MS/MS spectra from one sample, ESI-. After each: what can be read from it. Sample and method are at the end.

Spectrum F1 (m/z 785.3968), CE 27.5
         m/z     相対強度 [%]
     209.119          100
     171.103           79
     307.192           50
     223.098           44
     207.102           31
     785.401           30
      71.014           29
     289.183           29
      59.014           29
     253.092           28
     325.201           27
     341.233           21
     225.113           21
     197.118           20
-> Small ions: 171.103 C9H15O3-, 71.014 C3H3O2-, 59.014 C2H3O2-. No formula scored well. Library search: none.

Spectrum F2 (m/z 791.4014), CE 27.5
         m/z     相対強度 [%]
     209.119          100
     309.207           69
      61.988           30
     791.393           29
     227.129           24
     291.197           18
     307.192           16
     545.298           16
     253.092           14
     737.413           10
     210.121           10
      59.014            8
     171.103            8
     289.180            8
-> Small ions: 171.103 C9H15O3-, 59.014 C2H3O2-. No formula scored well. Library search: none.

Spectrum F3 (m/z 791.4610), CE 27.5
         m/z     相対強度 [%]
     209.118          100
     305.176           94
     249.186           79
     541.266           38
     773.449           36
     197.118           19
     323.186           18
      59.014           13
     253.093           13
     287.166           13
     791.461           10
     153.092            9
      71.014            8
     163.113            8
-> Small ions: 71.014 C3H3O2-, 59.014 C2H3O2-. No formula scored well. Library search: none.

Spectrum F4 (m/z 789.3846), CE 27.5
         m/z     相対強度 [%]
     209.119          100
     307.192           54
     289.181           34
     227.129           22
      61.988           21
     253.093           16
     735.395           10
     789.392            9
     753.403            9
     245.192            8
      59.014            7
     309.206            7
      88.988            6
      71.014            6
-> Small ions: 71.014 C3H3O2-, 59.014 C2H3O2-. No formula scored well. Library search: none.

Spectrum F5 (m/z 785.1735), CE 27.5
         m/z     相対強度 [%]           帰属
     121.030          100    C7H5O2-
     209.046           71   C10H9O5-
     401.089           11  C20H17O9-
     108.902            6
     120.022            4
     313.072            4
      61.989            3
     210.050            3
     357.062            3
     165.019            2
     225.056            2
     181.066            2
     122.033            2
-> [M-H]- of C40H34O17; best candidate, uncertain: O=C(O)c1ccc(C(=O)OCCOC(=O)c2ccc(C(=O)OCCOC(=O)c3ccc(C(=O)OCCOC(=O)c4ccc(C(=O)OCCO)cc4)cc3)cc2)cc1.
Possible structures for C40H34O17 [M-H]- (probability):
O=C(O)c1ccc(C(=O)OCCOC(=O)c2ccc(C(=O)OCCOC(=O)c3ccc(C(=O)OCCOC(=O)c4ccc(C(=O)OCCO)cc4)cc3)cc2)cc1 (0.67)
none of these (0.33)

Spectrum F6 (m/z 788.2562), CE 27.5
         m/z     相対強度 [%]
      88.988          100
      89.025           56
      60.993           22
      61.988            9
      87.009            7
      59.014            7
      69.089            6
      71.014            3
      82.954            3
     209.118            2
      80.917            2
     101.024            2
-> Small ions: 89.025 C3H5O3-, 87.009 C3H3O3-, 59.014 C2H3O2-. Possible markers: 89.025 (lactate). No formula scored well. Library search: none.

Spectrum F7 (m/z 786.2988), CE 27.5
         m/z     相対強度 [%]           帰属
     111.009          100    C5H3O3-
      85.030           47    C4H5O2-
      67.019            8     C4H3O-
      59.014            5    C2H3O2-
     121.030            5    C7H5O2-
     742.307            4 C38H48NO14- (CO2 lost)
     129.019            3
     476.232            2
-> Best ion formula, uncertain: C39H48NO16-.

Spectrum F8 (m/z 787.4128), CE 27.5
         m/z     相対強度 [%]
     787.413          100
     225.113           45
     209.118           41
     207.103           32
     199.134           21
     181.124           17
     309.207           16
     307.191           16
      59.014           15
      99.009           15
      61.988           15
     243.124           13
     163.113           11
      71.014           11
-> Small ions: 163.113 C11H15O-, 99.009 C4H3O3-, 71.014 C3H3O2-, 59.014 C2H3O2-. No formula scored well. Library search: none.

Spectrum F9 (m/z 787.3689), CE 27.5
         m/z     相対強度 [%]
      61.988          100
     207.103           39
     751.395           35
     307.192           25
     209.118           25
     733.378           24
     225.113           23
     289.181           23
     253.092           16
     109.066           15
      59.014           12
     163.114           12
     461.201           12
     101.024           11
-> Mass differences fit HCl to 751.395. Small ions: 109.066 C7H9O-, 101.024 C4H5O3-, 59.014 C2H3O2-. No formula scored well. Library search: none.

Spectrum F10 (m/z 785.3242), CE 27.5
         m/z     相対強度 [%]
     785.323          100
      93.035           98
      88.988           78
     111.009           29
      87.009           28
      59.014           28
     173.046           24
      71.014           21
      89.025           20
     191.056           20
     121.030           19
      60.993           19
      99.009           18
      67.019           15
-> Small ions: 111.009 C5H3O3-, 99.009 C4H3O3-, 93.035 C6H5O-, 89.025 C3H5O3-, 87.009 C3H3O3-, 71.014 C3H3O2-, 67.019 C4H3O-, 59.014 C2H3O2-. Possible markers: 93.035 (phenolate), 89.025 (lactate). No formula scored well. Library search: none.

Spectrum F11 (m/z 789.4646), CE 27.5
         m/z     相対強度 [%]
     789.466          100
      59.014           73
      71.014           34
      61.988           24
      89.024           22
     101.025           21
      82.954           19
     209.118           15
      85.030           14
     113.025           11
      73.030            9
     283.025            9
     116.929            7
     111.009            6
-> Small ions: 113.025 C5H5O3-, 111.009 C5H3O3-, 101.025 C4H5O3-, 89.024 C3H5O3-, 85.030 C4H5O2-, 73.030 C3H5O2-, 71.014 C3H3O2-, 59.014 C2H3O2-. Possible markers: 113.025 (hexuronic acid or hexose fragment), 89.024 (lactate). No formula scored well. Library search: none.

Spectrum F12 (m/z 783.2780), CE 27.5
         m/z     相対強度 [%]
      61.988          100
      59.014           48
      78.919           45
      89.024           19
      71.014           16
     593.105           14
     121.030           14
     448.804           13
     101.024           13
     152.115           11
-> Small ions: 101.024 C4H5O3-, 89.024 C3H5O3-, 71.014 C3H3O2-, 59.014 C2H3O2-. Possible markers: 89.024 (lactate). No formula scored well. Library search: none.

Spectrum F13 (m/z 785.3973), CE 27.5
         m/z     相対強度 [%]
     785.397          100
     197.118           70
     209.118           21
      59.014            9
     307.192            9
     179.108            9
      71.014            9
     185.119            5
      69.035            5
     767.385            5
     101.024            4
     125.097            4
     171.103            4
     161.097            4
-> Small ions: 125.097 C8H13O-, 101.024 C4H5O3-, 71.014 C3H3O2-, 69.035 C4H5O-, 59.014 C2H3O2-. No formula scored well. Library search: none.

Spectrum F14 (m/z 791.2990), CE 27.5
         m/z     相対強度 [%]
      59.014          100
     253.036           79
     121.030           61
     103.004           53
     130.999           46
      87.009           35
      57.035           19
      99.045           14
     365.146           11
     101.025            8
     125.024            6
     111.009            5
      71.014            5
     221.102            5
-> Small ions: 125.024 C6H5O3-, 111.009 C5H3O3-, 103.004 C3H3O4-, 101.025 C4H5O3-, 99.045 C5H7O2-, 87.009 C3H3O3-, 59.014 C2H3O2-, 57.035 C3H5O-. No formula scored well. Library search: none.

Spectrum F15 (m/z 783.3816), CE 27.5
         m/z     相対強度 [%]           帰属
     783.382          100  precursor
     197.118           76  C11H17O3-
     209.118           38  C12H17O3-
     765.372           15 C39H57O15- (H2O lost)
      59.014           13    C2H3O2-
     305.175           13  C18H25O4-
      71.014           12    C3H3O2-
     125.098           11    C8H13O-
     179.108           10  C11H15O2-
     101.024            9    C4H5O3-
     207.103            7  C12H15O3-
      89.024            6    C3H5O3-
      69.034            6     C4H5O-
      73.029            5    C3H5O2-
-> Ion C39H59O16-, likely [M-H]- of C39H60O16; structure open.

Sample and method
Source given for the study: Aconitum carmichaelii
Instrument: Q Exactive
Data set: Reference metabolome of Aconitum carmichaelii, several tissues, redundant spectra removed
